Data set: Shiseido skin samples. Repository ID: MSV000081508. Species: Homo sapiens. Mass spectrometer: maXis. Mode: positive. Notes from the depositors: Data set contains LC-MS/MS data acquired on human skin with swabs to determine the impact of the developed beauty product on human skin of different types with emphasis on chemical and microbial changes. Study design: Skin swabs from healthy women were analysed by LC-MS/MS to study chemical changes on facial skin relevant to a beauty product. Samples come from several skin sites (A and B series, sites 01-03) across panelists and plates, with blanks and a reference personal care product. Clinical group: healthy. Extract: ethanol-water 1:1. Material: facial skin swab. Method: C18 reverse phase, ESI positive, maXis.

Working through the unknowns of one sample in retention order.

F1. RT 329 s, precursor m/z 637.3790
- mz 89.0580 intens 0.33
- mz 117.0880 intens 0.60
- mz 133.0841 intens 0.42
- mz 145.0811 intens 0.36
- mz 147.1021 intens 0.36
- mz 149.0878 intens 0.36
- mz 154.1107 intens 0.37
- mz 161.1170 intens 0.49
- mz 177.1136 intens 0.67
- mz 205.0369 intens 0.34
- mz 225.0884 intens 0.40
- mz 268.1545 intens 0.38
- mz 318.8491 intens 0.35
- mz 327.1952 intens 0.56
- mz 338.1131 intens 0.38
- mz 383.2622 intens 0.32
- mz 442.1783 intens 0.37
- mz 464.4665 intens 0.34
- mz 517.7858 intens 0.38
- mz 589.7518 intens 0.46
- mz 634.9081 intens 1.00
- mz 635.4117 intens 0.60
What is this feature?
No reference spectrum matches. Formula: undetermined. Fragments with one fitting formula: 89.0580 C4H9O2+.

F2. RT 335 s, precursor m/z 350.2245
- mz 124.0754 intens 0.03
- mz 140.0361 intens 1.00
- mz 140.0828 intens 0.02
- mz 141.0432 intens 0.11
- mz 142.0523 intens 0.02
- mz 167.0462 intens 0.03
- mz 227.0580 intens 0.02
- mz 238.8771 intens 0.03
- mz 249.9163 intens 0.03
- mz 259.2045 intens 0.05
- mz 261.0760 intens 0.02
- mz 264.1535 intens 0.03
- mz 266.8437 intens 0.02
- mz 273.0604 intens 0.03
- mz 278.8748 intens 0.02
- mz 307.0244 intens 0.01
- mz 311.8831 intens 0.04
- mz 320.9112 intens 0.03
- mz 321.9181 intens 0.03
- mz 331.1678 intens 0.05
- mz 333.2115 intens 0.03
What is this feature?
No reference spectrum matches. Formula candidates: C22H28N3O+, score 0.34.

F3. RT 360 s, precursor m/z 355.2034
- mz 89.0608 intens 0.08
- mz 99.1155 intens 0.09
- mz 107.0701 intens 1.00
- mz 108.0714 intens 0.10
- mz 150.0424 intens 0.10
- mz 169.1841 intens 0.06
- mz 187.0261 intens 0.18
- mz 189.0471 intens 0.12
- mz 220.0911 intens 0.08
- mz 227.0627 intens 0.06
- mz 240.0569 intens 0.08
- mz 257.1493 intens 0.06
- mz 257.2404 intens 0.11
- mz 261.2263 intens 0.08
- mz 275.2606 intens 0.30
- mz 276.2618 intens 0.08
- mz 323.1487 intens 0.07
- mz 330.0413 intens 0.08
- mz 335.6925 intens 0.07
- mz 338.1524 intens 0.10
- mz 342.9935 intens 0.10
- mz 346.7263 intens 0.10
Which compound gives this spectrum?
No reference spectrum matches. Formula: undetermined. Fragments with one fitting formula: 107.0701 C4H11O3+, 99.1155 C7H15+, 89.0608 C4H9O2+.
